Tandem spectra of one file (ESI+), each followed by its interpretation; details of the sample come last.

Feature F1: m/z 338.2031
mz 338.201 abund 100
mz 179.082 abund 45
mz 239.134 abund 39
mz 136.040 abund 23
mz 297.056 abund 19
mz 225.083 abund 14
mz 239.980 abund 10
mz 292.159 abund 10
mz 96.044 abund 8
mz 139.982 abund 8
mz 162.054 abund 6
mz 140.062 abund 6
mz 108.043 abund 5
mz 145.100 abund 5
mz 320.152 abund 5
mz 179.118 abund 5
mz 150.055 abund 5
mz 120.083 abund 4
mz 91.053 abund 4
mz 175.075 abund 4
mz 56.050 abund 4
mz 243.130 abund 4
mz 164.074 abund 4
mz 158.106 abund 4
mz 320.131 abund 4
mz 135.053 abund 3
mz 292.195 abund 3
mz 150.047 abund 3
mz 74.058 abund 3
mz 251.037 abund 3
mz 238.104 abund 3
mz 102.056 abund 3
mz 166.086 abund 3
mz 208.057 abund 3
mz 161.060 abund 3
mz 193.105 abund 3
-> By mass alone: 102.056 C4H8NO2+, 56.050 C3H6N+. No formula scored well. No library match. RT 264 s.

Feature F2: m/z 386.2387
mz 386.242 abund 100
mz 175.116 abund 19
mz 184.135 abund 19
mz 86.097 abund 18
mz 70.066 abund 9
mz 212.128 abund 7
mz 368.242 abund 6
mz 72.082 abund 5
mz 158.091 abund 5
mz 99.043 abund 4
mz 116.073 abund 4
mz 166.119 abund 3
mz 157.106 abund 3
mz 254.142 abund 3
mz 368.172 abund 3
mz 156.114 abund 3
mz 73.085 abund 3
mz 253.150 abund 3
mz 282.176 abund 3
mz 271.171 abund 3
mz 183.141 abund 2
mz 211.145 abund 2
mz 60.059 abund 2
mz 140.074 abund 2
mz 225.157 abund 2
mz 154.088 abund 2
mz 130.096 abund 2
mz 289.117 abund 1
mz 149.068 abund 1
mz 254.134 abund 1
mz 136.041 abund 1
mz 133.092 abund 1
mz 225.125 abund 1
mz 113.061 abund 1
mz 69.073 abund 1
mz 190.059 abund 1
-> By mass alone: 86.097 C5H12N+, 72.082 C4H10N+, 70.066 C4H8N+. No formula scored well. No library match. RT 265 s.

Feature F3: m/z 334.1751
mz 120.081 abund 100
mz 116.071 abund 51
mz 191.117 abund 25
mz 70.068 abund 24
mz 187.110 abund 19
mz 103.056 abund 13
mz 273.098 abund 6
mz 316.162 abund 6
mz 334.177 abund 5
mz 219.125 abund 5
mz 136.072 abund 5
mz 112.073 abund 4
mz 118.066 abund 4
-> Tentatively Phe-Ala-Pro, CC(NC(=O)C(N)Cc1ccccc1)C(=O)N1CCCC1C(=O)O or a related isomer (C17H23N3O4, [M+H]+). Likely class: Polypeptides. Confidence 0.63. RT 266 s.
Possible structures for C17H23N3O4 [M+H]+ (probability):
Phe-Ala-Pro, CC(NC(=O)C(N)Cc1ccccc1)C(=O)N1CCCC1C(=O)O 0.63
Ala-Phe-Pro, CC(N)C(=O)NC(Cc1ccccc1)C(=O)N1CCCC1C(=O)O 0.06
other 0.31

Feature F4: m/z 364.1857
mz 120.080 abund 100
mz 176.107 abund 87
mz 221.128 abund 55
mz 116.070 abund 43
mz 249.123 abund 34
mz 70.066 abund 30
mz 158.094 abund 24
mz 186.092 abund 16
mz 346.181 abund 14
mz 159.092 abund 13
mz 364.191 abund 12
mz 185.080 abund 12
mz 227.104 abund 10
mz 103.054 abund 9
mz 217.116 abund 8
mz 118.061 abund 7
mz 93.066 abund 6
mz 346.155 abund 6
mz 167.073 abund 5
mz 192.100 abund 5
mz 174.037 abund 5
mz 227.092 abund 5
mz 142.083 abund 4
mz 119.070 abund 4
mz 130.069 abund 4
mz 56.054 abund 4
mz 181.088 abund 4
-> Likely Phe-Thr-Pro, CC(O)C(NC(=O)C(N)Cc1ccccc1)C(=O)N1CCCC1C(=O)O or a close isomer (C18H25N3O5, [M+H]+). Likely class: Carboxylic acids and derivatives. Confidence 0.72. RT 266 s.
Possible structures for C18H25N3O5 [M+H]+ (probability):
Phe-Thr-Pro, CC(O)C(NC(=O)C(N)Cc1ccccc1)C(=O)N1CCCC1C(=O)O 0.72
other 0.28

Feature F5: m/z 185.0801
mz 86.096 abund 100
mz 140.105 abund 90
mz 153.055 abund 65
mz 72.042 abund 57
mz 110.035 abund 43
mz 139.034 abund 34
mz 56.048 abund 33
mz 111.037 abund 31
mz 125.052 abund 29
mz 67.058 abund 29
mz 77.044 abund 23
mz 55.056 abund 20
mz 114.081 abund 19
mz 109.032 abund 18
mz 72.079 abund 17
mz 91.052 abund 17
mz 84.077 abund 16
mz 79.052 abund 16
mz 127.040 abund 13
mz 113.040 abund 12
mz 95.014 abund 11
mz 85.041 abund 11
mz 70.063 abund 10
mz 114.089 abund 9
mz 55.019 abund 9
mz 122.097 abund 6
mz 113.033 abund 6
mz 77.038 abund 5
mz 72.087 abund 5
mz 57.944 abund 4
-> Mass differences fit CH4O to 153.055. By mass alone: 127.040 C6H7O3+, 122.097 C8H12N+, 77.038 C6H5+, 55.019 C3H3O+. No formula scored well. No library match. RT 267 s.

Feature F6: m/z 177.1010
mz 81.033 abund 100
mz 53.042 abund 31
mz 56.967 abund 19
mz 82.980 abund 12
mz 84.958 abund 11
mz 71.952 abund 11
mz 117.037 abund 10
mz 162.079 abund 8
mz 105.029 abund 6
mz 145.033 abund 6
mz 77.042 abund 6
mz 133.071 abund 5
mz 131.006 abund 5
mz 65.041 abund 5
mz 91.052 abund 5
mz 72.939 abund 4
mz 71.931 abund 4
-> C10H13N2O+; most likely C10H12N2O as [M+H]+. No structure assigned. Confidence 0.87. RT 268 s.

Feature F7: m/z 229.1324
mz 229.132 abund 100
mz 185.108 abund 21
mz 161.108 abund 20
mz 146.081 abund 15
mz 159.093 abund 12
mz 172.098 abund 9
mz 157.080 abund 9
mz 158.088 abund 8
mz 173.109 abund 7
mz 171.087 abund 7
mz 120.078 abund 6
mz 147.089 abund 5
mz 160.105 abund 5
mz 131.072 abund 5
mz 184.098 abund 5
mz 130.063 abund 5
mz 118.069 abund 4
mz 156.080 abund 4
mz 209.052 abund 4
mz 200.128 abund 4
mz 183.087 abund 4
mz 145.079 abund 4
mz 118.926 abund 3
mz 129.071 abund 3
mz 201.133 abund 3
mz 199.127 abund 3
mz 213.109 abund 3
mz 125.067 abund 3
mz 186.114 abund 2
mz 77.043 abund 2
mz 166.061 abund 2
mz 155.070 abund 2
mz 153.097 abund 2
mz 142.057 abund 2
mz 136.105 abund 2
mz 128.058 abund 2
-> By mass alone: 129.071 C10H9+. No formula scored well. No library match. RT 268 s.

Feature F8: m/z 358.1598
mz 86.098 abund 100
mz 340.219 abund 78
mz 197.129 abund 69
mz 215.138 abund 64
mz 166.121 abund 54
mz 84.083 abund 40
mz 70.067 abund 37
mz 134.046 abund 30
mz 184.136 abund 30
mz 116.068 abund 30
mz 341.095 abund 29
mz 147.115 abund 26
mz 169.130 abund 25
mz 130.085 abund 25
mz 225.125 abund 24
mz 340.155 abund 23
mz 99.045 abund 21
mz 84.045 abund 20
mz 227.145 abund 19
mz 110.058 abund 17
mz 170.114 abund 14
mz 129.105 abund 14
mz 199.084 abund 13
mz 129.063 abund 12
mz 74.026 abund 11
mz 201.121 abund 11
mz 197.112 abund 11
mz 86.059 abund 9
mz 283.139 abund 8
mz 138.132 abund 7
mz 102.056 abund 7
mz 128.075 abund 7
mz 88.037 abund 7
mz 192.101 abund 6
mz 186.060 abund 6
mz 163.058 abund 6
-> Ion formula probably C15H24N3O7+. The call may need more than this one scan. RT 268 s.

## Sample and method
Source given for the study: vinegar
Acquired on: Agilent 5977B,  TripleTOF5600
Sample metadata: material: commercial vinegar
Data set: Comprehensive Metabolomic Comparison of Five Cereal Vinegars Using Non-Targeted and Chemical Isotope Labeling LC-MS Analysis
